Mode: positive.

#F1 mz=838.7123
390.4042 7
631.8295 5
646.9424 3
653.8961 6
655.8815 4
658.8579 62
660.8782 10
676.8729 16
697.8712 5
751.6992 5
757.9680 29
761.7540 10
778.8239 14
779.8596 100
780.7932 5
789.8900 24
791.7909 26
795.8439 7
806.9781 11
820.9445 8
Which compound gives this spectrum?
Ion formula C50H96NO8+; adduct and structure open. This scan alone may not settle the call. Much of the strong signal is not assigned to this ion. RT = 3921 s

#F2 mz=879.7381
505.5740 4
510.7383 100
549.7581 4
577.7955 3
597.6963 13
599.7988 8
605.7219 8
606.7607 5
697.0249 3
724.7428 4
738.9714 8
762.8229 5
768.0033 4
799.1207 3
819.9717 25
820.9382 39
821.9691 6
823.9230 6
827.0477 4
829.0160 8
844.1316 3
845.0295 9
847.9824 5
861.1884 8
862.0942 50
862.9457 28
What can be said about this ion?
Ion formula probably C52H99N2O8+. Another ion of the same compound would help confirm this. RT = 3922 s

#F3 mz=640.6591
95.0856 3
267.2681 7 C18H35O+
296.3309 7 C20H42N+
300.3257 15 C19H42NO+
323.3306 4 C22H43O+
324.3620 15 C22H46N+
338.3782 3
352.3927 10 C24H50N+
356.3881 23 C23H50NO+
366.3729 3
368.3885 8 C24H50NO+
370.3675 67 C23H48NO2+
380.4245 23 C26H54N+
384.3834 6 C24H50NO2+
398.3994 7 C25H52NO2+
408.4212 3
426.4302 100 C27H56NO2+
440.4458 8 C28H58NO2+
454.4620 4
606.6536 7
622.6035 3
Which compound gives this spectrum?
Ion formula probably C41H86NO3+. Estimated probability 0.81. RT = 3925 s

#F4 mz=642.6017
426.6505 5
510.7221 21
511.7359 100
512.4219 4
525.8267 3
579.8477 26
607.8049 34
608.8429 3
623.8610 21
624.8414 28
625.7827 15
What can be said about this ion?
Ion formula probably C39H80NO5+. Much of the strong signal is not assigned to this ion. RT = 3931 s

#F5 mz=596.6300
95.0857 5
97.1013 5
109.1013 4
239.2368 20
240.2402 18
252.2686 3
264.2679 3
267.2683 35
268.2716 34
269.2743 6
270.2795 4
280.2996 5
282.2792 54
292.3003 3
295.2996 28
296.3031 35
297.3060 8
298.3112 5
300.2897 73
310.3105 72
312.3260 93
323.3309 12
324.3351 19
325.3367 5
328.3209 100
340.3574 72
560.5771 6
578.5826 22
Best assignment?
Reads as inorganic or metal-containing ion. This scan alone may not settle the call. Estimated probability 0.78. RT = 3931 s

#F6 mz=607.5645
95.0856 36 C7H11+
97.1012 21 C7H13+
109.1012 26 C8H13+
111.1169 11 C8H15+
123.1169 16 C9H15+
125.1326 3 C9H17+
137.1324 8 C10H17+
151.1480 3 C11H19+
165.1637 2 C12H21+
179.1794 1
249.2574 4 C18H33+
267.2682 16 C18H35O+
607.5659 100 precursor
Identity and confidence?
Ion formula C39H75O4+; adduct and structure open. Class: Glycerolipids. Estimated probability 1.00. RT = 3931 s

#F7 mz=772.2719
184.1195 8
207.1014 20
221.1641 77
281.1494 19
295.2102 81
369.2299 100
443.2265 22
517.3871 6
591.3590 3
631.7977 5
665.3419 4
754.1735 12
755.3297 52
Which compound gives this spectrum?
Reads as siloxane background ion. This scan alone may not settle the call. Estimated probability 0.93. RT = 3934 s

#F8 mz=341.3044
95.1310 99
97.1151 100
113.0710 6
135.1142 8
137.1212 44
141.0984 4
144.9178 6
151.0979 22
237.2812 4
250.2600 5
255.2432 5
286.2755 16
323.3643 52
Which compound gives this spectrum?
Ion formula C21H41O3+; adduct and structure open. This scan alone may not settle the call. Much of the strong signal is not assigned to this ion. RT = 3935 s

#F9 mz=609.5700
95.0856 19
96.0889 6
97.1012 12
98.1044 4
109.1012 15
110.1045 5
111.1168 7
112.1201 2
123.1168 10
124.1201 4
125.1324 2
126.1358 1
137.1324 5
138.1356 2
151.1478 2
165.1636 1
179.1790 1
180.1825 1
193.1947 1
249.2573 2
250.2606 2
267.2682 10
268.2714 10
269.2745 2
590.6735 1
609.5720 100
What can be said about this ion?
Ion formula probably C39H75O4+. The selected precursor is its M+2 isotope peak. Estimated probability 0.58. RT = 3938 s

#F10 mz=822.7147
252.2683 12 C17H34N+
264.2684 100 C18H34N+
280.2996 4
282.2791 11 C18H36NO+
292.2997 31 C20H38N+
310.3101 3
644.6698 6 C44H86NO+
660.6643 3
Which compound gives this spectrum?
Tentatively the lipid HexCer 44:1;O2 (C50H97NO8, [M+H-H2O]+). Estimated probability 0.51. RT = 3939 s

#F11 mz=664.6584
95.0856 4 C7H11+
266.2841 20 C18H36N+
284.2946 39 C18H38NO+
302.3052 8 C18H40NO2+
628.6381 7 C43H82NO+ (2 H2O lost)
646.6489 100 C43H84NO2+ (H2O lost)
Identity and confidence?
Tentatively the lipid Cer 43:1;O2 (C43H85NO3, [M+H]+). Estimated probability 0.60. RT = 3941 s

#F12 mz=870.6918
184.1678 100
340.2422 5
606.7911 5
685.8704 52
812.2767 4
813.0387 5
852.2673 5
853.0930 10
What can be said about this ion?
Ion formula probably C50H97NO8P+. This scan alone may not settle the call. RT = 3944 s

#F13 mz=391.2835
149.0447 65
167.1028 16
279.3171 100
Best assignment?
Ion formula probably C24H39O4+. Much of the strong signal is not assigned to this ion. RT = 3946 s

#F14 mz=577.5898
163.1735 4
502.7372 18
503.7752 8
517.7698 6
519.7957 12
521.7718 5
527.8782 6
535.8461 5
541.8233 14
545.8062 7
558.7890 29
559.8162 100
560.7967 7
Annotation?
Ion formula probably C39H77O2+. This scan alone may not settle the call. RT = 3946 s

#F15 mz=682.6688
95.0855 9 C7H11+
97.1012 5 C7H13+
109.1012 7 C8H13+
123.1168 4
264.2682 26 C18H34N+
265.2524 9 C18H33O+
278.2834 4 C19H36N+
280.2994 5 C19H38N+
282.2788 37 C18H36NO+
292.2996 39 C20H38N+
293.2837 14 C20H37O+
296.2945 6 C19H38NO+
300.2892 38 C18H38NO2+
310.3102 54 C20H40NO+
311.2940 66 C20H39O2+
314.3051 7 C19H40NO2+
318.2999 13 C18H40NO3+
328.3203 50 C20H42NO2+
346.3313 20 C20H44NO3+
354.3725 16 C23H48NO+
382.4037 11 C25H52NO+
398.3624 30 C24H48NO3+
624.6276 5 C40H82NO3+ (C3H6O lost)
646.6484 27 C43H84NO2+ (2 H2O lost)
664.6589 100 C43H86NO3+ (H2O lost)
What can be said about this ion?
Probably Cer 43:0;O3, C43H87NO4, as [M+H]+. Estimated probability 0.89. RT = 3949 s

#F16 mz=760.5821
184.0761 100 C12H10NO+
364.4128 11
397.4854 4
524.7573 13
741.9656 9
742.9530 16
What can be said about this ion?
Ion formula C42H83NO8P+; adduct and structure open. Class: Glycerophospholipids. This scan alone may not settle the call. Estimated probability 0.92. RT = 3951 s

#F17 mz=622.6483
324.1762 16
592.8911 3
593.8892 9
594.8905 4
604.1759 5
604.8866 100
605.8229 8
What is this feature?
Ion formula probably C41H84NO2+. This scan alone may not settle the call. RT = 3955 s

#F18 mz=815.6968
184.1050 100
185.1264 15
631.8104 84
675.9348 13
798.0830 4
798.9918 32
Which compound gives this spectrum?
Ion formula probably C47H96N2O6P+. Much of the strong signal is not assigned to this ion. RT = 3965 s

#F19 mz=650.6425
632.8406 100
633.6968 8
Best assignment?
Ion formula probably C42H84NO3+. RT = 3971 s

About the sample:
Organism or sample type: Homo sapiens
Acquired on: LTQ Orbitrap Velos
Run details: treatment: mock infection; method: lipidomics LC-MS/MS positive mode, HSS T3 column, LTQ Orbitrap Velos; material: primary human airway epithelial cells; time: 48 h
Dataset: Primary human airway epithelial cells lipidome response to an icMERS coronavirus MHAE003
